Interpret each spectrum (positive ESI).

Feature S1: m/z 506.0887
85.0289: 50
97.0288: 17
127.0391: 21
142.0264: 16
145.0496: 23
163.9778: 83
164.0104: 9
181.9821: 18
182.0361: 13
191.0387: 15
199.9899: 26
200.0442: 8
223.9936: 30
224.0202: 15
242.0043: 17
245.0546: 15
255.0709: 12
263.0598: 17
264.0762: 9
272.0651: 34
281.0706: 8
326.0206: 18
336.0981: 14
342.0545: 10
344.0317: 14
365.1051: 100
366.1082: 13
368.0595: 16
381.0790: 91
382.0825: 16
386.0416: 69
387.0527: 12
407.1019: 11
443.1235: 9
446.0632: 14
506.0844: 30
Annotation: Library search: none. Tentative formulas, best first: C24H21NNaO8S+, score 0.12. Neutral losses: C12H20O10 to 181.9821. Low-mass fragments fit 97.0288 C5H5O2+, 85.0289 C4H5O2+. Eluted at 0.4 min.

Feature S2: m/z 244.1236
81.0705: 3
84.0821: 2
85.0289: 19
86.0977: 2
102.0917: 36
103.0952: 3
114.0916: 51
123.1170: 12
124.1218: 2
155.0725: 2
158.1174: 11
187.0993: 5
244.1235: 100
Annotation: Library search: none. No formula scored well. Low-mass fragments fit 81.0705 C6H9+. Eluted at 1.6 min.

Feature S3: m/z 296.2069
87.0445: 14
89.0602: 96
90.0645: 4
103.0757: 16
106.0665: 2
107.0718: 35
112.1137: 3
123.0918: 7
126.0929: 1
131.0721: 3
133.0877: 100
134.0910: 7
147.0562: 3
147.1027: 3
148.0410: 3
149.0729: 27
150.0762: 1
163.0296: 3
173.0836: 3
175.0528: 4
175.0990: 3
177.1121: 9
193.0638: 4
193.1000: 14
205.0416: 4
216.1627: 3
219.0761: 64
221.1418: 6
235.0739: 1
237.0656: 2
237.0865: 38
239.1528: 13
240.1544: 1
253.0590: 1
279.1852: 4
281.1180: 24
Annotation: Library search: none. No formula scored well. Low-mass fragments fit 123.0918 C7H11N2+, 103.0757 C5H11O2+, 89.0602 C4H9O2+, 87.0445 C4H7O2+. Possible markers: 89.0602 (polyethylene glycol unit). Eluted at 2.8 min.

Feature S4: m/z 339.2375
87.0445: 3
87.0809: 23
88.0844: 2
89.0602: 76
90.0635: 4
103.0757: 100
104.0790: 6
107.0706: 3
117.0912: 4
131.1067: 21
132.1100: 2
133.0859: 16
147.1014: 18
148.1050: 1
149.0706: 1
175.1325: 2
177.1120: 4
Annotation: Ion C16H35O7+, likely [M+H]+ of C16H34O7; structure open. (p = 0.88). Eluted at 3.4 min.
Peak assignments: m/z 147.1014 C7H15O3+ | m/z 131.1067 C7H15O2+ | m/z 117.0912 C6H13O2+ | m/z 103.0757 C5H11O2+ | m/z 89.0602 C4H9O2+ | m/z 87.0809 C5H11O+

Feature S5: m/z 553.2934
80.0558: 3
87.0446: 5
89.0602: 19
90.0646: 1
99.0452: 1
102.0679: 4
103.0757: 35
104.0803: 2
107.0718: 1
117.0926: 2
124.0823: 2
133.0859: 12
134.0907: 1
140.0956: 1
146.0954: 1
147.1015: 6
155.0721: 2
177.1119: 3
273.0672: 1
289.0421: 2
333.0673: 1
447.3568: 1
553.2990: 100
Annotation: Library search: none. No formula scored well. Low-mass fragments fit 103.0757 C5H11O2+, 89.0602 C4H9O2+, 87.0446 C4H7O2+. Possible markers: 89.0602 (polyethylene glycol unit). Eluted at 3.7 min.

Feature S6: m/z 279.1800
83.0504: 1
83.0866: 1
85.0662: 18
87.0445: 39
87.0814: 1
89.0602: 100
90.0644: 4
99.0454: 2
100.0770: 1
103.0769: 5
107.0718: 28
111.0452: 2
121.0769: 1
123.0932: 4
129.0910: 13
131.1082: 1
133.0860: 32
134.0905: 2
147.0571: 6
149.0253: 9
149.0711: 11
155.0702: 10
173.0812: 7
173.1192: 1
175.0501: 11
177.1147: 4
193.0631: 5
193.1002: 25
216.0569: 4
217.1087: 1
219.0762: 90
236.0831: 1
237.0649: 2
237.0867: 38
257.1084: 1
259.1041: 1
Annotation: Ion C13H27O6+, likely [M+H]+ of C13H26O6; structure open. Some main peaks are unassigned, so the spectrum may be mixed. Eluted at 4.3 min.

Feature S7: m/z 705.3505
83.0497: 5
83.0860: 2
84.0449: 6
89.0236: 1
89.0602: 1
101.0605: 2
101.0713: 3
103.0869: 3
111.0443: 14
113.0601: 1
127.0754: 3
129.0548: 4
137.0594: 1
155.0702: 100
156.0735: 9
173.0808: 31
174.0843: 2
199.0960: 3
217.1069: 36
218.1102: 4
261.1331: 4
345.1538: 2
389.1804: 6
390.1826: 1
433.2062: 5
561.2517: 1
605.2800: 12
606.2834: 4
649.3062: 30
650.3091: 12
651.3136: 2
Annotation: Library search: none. No formula scored well. Low-mass fragments fit 111.0443 C6H7O2+, 84.0449 C4H6NO+, 83.0497 C5H7O+. Eluted at 4.9 min.

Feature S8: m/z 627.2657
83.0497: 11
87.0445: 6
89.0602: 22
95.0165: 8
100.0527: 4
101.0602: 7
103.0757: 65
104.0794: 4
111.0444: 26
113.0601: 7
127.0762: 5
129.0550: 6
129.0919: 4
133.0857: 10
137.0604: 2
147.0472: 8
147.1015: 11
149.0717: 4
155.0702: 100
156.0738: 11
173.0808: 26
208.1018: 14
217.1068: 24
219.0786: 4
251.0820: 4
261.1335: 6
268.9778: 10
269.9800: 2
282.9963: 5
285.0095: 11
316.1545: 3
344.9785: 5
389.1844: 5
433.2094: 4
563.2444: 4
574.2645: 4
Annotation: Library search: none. No formula scored well. Low-mass fragments fit 129.0550 C6H9O3+, 127.0762 C7H11O2+, 113.0601 C6H9O2+, 111.0444 C6H7O2+, 103.0757 C5H11O2+, 101.0602 C5H9O2+, 89.0602 C4H9O2+, 87.0445 C4H7O2+, 83.0497 C5H7O+. Possible markers: 89.0602 (polyethylene glycol unit). Eluted at 6.0 min.

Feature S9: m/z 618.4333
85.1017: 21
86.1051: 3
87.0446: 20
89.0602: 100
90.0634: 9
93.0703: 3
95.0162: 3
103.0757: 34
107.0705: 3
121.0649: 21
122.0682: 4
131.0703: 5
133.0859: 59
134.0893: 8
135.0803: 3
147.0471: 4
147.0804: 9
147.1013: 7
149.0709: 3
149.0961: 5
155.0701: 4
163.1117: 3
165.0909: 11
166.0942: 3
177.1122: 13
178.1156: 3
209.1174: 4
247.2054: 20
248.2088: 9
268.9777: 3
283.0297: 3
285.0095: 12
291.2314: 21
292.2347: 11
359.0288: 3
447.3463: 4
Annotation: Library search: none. No formula scored well. Low-mass fragments fit 103.0757 C5H11O2+, 89.0602 C4H9O2+, 87.0446 C4H7O2+, 85.1017 C6H13+. Possible markers: 89.0602 (polyethylene glycol unit). Eluted at 6.7 min.

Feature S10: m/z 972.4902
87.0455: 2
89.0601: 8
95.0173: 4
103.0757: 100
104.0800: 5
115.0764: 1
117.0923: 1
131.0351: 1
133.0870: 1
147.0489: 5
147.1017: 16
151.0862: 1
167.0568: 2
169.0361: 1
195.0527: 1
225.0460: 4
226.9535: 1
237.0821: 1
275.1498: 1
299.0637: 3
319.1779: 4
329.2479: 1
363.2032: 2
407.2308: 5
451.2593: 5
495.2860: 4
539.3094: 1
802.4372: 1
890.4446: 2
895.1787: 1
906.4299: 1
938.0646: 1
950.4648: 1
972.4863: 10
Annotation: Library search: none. No formula scored well. Low-mass fragments fit 103.0757 C5H11O2+, 89.0601 C4H9O2+. Eluted at 10.8 min.

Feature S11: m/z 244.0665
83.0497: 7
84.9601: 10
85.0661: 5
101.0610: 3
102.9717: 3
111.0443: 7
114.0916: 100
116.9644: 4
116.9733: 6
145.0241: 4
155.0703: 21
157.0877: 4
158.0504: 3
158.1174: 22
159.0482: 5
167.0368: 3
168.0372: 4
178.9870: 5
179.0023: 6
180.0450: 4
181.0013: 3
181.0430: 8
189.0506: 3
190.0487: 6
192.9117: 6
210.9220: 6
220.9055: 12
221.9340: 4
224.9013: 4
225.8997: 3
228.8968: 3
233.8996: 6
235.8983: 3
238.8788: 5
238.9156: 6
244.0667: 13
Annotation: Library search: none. No formula scored well. Eluted at 11.1 min.

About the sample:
Organism or sample type: Homo sapiens
Instrument: Q Exactive
Study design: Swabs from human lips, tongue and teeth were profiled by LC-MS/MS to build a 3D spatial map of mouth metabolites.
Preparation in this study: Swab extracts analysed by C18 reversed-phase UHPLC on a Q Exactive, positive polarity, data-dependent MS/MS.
Method: C18 RP-UHPLC, Q Exactive, positive mode
Material: mouth swab
Project: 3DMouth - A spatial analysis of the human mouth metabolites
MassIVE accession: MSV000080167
